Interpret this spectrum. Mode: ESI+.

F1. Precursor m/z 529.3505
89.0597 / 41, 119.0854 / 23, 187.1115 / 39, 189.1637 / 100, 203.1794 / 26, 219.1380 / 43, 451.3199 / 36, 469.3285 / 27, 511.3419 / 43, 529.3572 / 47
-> Tentative composition C30H50NaO6+. Another ion of the same compound would help confirm this. RT 447 s.
Annotated peaks: m/z 119.0854 C9H11+; m/z 187.1115 C13H15O+; m/z 189.1637 C14H21+; m/z 203.1794 C15H23+; m/z 219.1380 C14H19O2+; m/z 451.3199 C30H43O3+; m/z 469.3285 C28H46NaO4+

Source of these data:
Source given for the study: environmental samples
Instrument: Q Exactive
Method: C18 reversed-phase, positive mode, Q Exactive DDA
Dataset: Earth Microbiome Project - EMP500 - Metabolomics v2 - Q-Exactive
